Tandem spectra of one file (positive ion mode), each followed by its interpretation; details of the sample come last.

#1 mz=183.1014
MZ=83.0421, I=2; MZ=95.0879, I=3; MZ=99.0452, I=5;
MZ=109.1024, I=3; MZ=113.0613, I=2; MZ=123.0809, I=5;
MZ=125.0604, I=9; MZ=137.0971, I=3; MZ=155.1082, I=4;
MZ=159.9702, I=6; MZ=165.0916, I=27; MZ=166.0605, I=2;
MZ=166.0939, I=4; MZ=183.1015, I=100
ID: C10H15O3+; most likely C10H14O3 as [M+H]+. No structure assigned. (p = 0.84). tR 118 s.
Fragment ions: 99.0452 = C5H7O2+; 109.1024 = C8H13+; 113.0613 = C6H9O2+; 123.0809 = C8H11O+; 125.0604 = C7H9O2+; 137.0971 = C9H13O+; 155.1082 = C9H15O2+; 165.0916 = C10H13O2+; 183.1015 = C10H15O3+ precursor

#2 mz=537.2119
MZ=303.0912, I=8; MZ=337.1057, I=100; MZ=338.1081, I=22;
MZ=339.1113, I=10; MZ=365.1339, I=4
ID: Not annotated. tR 120 s.

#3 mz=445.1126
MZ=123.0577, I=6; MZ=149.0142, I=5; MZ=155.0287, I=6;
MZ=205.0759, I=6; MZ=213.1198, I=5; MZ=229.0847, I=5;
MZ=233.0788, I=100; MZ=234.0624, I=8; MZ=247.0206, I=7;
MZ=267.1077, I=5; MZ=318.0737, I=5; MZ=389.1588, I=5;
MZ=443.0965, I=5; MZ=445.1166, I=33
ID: Tentatively Oc1ccc(C2Oc3cc(OC4OCC(O)C(O)C4O)cc(O)c3CC2O)cc1O or a related isomer (C20H22O10, [M+Na]+). This ion alone may not settle the call. (p = 0.51). tR 121 s.
Fragment ions: 247.0206 = C10H8NaO6+

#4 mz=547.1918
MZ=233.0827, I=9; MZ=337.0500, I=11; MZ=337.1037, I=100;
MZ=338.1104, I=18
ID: Tentative formulas, best first: C26H31N2O11+ 0.08. tR 125 s.

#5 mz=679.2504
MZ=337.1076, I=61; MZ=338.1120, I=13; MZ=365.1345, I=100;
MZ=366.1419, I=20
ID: Tentative composition C35H35N8O5S+. This scan alone may not settle the call. (p = 0.56). tR 126 s.
Possible structures for C35H34N8O5S [M+H]+ (probability): [C-]#[N+]C(=Cc1cc2c(s1)-c1ccc(N(C)CCOC(=O)NCc3ccc(COc4nc(N)nc5nc[nH]c45)cc3)cc1C2(C)C)C(=O)OC (21%); COC(=O)C(C#N)=Cc1cc2c(s1)-c1ccc(N(C)CCOC(=O)NCc3ccc(COc4nc(N)nc5nc[nH]c45)cc3)cc1C2(C)C (6%); something else (73%)

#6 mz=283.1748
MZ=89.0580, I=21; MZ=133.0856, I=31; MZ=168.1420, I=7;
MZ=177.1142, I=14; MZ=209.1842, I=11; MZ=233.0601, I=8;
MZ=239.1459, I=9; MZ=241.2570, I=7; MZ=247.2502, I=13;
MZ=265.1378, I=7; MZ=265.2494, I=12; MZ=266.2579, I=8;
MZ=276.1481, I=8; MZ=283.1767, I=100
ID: Tentative composition C12H27O7+. This scan alone may not settle the call. tR 127 s.

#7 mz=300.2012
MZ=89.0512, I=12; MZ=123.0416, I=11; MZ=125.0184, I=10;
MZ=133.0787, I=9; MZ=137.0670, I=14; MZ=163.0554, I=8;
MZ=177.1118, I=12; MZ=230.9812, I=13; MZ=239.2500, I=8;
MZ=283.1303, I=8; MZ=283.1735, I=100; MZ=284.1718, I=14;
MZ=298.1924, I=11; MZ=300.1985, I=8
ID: Likely Hexaethylene glycol, OCCOCCOCCOCCOCCOCCO (C12H26O7, [M+NH4]+). This scan alone may not settle the call. (p = 0.78). tR 127 s.
Possible structures for C12H26O7 [M+NH4]+ (probability): Hexaethylene glycol, OCCOCCOCCOCCOCCOCCO (78%); something else (22%)
Fragment ions: 283.1735 = C12H27O7+; 284.1718 = C11H26NO7+; 300.1985 = C12H30NO7+ precursor

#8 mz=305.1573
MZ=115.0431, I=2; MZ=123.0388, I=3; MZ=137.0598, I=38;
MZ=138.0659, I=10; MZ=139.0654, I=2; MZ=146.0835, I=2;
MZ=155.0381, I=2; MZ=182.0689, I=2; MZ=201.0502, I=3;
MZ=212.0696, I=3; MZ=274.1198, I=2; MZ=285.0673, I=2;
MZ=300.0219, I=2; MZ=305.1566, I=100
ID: C12H26NaO7+; most likely C12H26O7 as [M+Na]+. No structure assigned. This ion alone may not settle the call. (p = 0.70). tR 128 s.
Fragment ions: 137.0598 = C8H9O2+; 305.1566 = C12H26NaO7+ precursor

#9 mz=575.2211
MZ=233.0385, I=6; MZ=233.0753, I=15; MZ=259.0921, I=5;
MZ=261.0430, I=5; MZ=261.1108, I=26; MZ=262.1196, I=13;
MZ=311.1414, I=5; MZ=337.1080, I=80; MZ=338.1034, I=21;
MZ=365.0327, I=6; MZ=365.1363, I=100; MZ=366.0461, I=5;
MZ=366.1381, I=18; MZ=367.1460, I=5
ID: C31H36NaO9+; most likely C31H36O9 as [M+Na]+. No structure assigned. (p = 0.76). tR 128 s.
Fragment ions: 259.0921 = C13H16NaO4+

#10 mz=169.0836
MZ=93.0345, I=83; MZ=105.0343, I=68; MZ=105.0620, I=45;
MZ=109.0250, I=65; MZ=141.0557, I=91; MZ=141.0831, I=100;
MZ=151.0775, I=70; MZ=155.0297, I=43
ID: Tentative composition C9H13O3+. This scan alone may not settle the call. tR 131 s.

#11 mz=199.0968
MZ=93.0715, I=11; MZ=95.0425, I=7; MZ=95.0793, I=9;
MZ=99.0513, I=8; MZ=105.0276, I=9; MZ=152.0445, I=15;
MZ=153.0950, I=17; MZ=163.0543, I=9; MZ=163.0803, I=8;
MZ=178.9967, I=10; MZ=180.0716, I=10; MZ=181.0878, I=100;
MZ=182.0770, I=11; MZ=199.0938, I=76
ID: Tentative formulas, best first: C10H15O4+ 0.66. Top candidate: [M+H]+ of C10H14O4. If C10H15O4+: assigned ions: 181.0878 C10H13O3+, 93.0715 C7H9+. Neutral losses: H2O to 181.0878. tR 133 s.

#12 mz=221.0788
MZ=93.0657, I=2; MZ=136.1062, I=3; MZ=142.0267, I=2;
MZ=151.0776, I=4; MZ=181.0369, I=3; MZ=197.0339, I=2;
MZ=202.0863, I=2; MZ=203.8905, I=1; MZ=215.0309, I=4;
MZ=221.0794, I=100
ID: Tentative composition C10H14NaO4+. This ion alone may not settle the call. tR 134 s.

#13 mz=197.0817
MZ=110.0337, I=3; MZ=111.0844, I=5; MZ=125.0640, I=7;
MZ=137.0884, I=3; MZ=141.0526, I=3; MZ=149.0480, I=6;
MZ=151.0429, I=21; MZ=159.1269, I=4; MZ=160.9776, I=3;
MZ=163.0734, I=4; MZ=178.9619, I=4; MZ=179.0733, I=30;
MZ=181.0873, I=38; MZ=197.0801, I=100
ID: Composition C10H13O4+; not identified further. This scan alone may not settle the call. tR 134 s.

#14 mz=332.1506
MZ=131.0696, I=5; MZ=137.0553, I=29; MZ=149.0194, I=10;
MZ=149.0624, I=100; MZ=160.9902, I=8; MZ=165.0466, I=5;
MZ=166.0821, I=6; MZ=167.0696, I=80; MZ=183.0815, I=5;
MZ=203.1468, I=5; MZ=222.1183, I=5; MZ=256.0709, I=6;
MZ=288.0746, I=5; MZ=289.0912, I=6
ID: Tentative composition C18H22NO5+. This scan alone may not settle the call. Some main peaks are unassigned, so the spectrum may be mixed. tR 134 s.

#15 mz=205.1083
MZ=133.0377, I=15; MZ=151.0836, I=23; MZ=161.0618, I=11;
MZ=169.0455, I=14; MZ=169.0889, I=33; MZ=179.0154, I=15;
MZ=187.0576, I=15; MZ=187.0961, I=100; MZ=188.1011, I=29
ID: Composition C9H17O5+; not identified further. This scan alone may not settle the call. tR 134 s.

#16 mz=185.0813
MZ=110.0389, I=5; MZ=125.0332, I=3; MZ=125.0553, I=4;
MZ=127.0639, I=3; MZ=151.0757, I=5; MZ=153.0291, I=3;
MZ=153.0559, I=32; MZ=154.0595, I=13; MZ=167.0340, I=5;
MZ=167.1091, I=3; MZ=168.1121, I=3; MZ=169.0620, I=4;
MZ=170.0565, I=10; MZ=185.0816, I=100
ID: C9H13O4+; most likely C9H12O4 as [M+H]+. No structure assigned. tR 135 s.

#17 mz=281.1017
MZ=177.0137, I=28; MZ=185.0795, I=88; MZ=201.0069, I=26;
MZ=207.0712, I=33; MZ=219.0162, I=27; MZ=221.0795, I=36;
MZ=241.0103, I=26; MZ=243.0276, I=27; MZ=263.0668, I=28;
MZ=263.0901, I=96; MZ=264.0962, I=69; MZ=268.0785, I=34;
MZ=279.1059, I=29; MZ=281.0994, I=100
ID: Neutral losses: H2O to 263.0901, C2H4O2 to 221.0795. tR 136 s.

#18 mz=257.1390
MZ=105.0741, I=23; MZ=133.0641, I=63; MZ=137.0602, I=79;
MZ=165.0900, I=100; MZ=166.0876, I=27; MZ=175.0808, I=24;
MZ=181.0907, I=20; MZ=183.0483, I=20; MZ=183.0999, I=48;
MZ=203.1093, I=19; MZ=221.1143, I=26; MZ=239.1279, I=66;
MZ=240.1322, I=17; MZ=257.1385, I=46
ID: Tentative composition C13H21O5+. (p = 0.60). tR 138 s.
Fragment ions: 133.0641 = C9H9O+; 137.0602 = C8H9O2+; 165.0900 = C10H13O2+; 183.0999 = C10H15O3+; 239.1279 = C13H19O4+; 257.1385 = C13H21O5+ precursor

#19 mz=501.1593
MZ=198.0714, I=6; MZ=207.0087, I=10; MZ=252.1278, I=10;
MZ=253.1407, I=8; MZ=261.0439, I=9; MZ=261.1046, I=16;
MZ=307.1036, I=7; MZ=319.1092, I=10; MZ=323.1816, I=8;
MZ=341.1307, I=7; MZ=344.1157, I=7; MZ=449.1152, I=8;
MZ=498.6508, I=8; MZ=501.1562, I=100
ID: Composition C20H30NaO13+; not identified further. This ion alone may not settle the call. tR 138 s.

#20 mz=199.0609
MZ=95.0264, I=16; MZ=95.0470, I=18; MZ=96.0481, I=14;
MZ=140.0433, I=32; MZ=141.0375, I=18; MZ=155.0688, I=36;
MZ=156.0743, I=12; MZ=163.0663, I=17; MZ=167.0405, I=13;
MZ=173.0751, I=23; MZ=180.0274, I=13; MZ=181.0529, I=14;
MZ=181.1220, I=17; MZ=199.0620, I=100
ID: C9H11O5+; most likely C9H10O5 as [M+H]+. No structure assigned. Some main peaks are unassigned, so the spectrum may be mixed. tR 139 s.

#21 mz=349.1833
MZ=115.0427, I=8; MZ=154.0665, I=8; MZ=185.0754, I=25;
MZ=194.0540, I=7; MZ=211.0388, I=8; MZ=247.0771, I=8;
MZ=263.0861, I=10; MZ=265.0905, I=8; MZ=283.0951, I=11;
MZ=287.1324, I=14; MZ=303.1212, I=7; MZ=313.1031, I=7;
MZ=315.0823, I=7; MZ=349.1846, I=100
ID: Tentative composition C14H30NaO8+. This ion alone may not settle the call. tR 141 s.

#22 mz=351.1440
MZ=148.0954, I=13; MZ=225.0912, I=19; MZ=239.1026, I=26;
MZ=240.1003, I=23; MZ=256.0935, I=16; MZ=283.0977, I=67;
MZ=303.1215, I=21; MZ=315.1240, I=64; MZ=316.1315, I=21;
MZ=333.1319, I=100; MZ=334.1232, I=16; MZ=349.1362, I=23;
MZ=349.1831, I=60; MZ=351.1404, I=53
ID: Neutral losses: H2O to 333.1319, 2 H2O to 315.1240. By mass alone: 148.0954 C6H14NO3+. tR 142 s.

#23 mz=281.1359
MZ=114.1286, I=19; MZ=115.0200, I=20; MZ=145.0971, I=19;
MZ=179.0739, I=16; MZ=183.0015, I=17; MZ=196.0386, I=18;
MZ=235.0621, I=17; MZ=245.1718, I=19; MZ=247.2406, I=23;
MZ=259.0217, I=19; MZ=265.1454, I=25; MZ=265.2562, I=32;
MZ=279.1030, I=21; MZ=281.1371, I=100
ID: Tentative composition C13H22NaO5+. This ion alone may not settle the call. Some main peaks are unassigned, so the spectrum may be mixed. tR 143 s.

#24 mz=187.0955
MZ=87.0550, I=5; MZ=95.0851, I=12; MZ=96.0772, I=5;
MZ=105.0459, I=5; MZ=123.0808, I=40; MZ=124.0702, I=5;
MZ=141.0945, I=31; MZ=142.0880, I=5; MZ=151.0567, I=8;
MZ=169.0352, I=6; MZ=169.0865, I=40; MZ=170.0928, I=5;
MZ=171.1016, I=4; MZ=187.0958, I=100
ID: C9H15O4+; most likely C9H14O4 as [M+H]+. No structure assigned. This scan alone may not settle the call. (p = 0.88). tR 144 s.
Fragment ions: 95.0851 = C7H11+; 123.0808 = C8H11O+; 169.0865 = C9H13O3+; 187.0958 = C9H15O4+ precursor

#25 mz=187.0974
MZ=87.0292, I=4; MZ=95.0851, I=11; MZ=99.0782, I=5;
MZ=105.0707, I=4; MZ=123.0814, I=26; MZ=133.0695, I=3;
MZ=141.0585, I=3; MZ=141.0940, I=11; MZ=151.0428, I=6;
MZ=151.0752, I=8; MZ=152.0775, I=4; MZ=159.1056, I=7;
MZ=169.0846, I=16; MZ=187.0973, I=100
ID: Composition C9H15O4+; not identified further. This scan alone may not settle the call. tR 145 s.

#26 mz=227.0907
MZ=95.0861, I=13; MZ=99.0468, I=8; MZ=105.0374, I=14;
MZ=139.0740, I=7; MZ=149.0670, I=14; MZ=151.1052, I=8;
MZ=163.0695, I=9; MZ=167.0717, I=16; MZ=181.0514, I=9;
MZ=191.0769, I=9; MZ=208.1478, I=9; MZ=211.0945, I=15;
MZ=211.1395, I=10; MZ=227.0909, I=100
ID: Tentative composition C11H15O5+. tR 145 s.

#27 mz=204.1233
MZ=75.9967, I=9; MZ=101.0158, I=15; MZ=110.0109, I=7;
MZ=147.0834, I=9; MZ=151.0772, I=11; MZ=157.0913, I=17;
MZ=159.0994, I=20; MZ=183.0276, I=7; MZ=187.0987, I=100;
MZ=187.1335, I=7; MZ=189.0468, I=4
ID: Composition C9H18NO4+; not identified further. This scan alone may not settle the call. tR 145 s.

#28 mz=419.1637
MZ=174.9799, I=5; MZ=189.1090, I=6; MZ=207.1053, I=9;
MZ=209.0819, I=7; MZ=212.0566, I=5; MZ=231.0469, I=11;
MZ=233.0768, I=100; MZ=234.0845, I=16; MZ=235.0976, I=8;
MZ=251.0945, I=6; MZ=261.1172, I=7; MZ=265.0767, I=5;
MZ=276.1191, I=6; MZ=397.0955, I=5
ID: Tentative formulas, best first: C21H27N2O5S+ 0.14. tR 146 s.

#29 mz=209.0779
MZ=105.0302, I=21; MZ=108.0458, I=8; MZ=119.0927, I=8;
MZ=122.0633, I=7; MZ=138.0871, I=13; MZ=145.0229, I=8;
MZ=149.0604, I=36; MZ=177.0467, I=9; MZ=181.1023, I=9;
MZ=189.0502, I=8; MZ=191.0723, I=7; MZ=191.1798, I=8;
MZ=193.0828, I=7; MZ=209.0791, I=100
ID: Tentative composition C11H13O4+. This scan alone may not settle the call. tR 147 s.

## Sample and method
Source: Homo sapiens
Acquired on: maXis
Study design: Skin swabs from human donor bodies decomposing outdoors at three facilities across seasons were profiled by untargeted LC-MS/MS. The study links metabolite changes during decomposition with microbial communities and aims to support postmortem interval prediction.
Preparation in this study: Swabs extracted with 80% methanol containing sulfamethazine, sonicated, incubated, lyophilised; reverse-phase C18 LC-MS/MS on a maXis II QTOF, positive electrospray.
Treatment: decomposition of donor body outdoors
Method: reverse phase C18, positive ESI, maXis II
Material: skin swab
Clinical group: deceased
Extract: 80% methanol
Title: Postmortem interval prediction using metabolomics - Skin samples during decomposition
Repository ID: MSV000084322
